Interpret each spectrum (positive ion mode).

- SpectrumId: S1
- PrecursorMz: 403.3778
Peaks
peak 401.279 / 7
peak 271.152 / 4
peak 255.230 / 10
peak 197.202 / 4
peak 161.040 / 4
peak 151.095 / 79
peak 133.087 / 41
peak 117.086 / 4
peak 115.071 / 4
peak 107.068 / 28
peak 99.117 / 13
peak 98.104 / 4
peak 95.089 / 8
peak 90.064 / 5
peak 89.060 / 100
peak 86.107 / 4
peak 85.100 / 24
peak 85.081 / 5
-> Tentatively 2-[2-(2-octadecoxyethoxy)ethoxy]ethanol, CCCCCCCCCCCCCCCCCCOCCOCCOCCO or a related isomer (C24H50O4, [M+H]+). A better scan would help confirm this. Confidence 0.61. Retention 7.5 min.
Structure candidates for C24H50O4 [M+H]+, most likely first: 61% 2-[2-(2-octadecoxyethoxy)ethoxy]ethanol, CCCCCCCCCCCCCCCCCCOCCOCCOCCO; 39% not listed

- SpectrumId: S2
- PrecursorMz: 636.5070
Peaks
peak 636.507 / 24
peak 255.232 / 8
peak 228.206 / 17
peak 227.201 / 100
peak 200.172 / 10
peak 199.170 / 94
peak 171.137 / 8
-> Ion formula probably C34H70NO9+. A better scan would help confirm this. Retention 7.3 min.

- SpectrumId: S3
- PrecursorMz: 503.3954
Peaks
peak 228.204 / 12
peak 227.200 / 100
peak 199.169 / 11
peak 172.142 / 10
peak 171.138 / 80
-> Fragments: 227.200 C14H27O2+, 171.138 C10H19O2+. Tentatively CCCCCCCCCCCC(=O)OCCOCCOCCOCCOC(=O)CCCCCCC or a related isomer (C28H54O7, [M+H]+). Confidence 0.67. Retention 7.1 min.
Structure candidates for C28H54O7 [M+H]+, most likely first: 67% CCCCCCCCCCCC(=O)OCCOCCOCCOCCOC(=O)CCCCCCC; 33% not listed

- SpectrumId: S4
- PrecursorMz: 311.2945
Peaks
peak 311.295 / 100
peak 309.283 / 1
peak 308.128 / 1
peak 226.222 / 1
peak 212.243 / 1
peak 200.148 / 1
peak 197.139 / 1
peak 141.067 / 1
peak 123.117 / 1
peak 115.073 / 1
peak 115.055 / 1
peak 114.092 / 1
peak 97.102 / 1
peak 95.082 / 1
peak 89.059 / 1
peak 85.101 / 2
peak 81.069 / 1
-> Peaks explained: 85.101 C6H13+, 81.069 C6H9+. Ion C20H39O2+, likely [M+H]+ of C20H38O2; structure open. Retention 6.9 min.

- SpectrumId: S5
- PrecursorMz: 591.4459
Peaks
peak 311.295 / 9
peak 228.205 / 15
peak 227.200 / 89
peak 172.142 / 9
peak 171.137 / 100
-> Fragment formulas: 311.295 C20H39O2+, 227.200 C14H27O2+, 171.137 C10H19O2+. Likely CCCCCCCCCCCC(=O)OCCOCCOCCOCCOCCOCCOC(=O)CCCCCCC or a close isomer (C32H62O9, [M+H]+). Confidence 0.72. Retention 6.8 min.
Structure candidates for C32H62O9 [M+H]+, most likely first: 72% CCCCCCCCCCCC(=O)OCCOCCOCCOCCOCCOCCOC(=O)CCCCCCC; 3% CCCCCCCCCCCC(=O)OCCOCCOCCOCCOCCOCCOC(=O)C(CC)CCCC; 25% not listed

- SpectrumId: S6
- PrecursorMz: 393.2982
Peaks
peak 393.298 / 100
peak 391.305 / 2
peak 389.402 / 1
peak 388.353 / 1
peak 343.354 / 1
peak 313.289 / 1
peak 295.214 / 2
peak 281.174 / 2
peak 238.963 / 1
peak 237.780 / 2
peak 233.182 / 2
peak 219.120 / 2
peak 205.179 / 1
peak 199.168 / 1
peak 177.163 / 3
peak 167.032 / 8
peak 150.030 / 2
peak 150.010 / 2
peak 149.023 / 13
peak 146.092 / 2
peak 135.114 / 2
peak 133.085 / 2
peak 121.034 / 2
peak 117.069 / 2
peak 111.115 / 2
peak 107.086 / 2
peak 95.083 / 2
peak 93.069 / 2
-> Ion formula probably C22H42NaO4+. A better scan would help confirm this. Retention 7.4 min.

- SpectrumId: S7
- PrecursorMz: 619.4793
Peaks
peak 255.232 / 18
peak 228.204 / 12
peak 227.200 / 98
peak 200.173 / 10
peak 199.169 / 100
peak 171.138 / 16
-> Main product ions: 255.232 C16H31O2+, 227.200 C14H27O2+, 199.169 C12H23O2+, 171.138 C10H19O2+. Likely CCCCCCCCCCCC(=O)OCCOCCOCCOCCOCCOCCOC(=O)CCCCCCCCC or a close isomer (C34H66O9, [M+H]+). Confidence 0.78. Retention 7.3 min.

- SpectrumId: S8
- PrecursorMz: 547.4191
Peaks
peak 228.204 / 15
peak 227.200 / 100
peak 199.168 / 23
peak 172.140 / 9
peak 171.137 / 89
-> Fragments: 227.200 C14H27O2+, 199.168 C12H23O2+, 171.137 C10H19O2+. Tentatively CCCCCCCCCCCC(=O)OCCOCCOCCOCCOCCOC(=O)CCCCCCC or a related isomer (C30H58O8, [M+H]+). Confidence 0.70. Retention 6.9 min.
Structure candidates for C30H58O8 [M+H]+, most likely first: 70% CCCCCCCCCCCC(=O)OCCOCCOCCOCCOCCOC(=O)CCCCCCC; 8% CCCCCCCCCCCC(=O)OCCOCCOCCOCCOCCOC(=O)C(CC)CCCC; 22% not listed

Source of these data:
Organism: Homo sapiens
MS platform: maXis
Preparation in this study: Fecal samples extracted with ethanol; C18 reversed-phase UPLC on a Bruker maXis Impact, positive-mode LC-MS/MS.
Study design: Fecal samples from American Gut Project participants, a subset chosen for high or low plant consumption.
Sample metadata: extract: ethanol; method: C18 RP-UPLC, Bruker maXis Impact, positive mode; material: feces
Title: AGP high/low plant consumption subset
Accession: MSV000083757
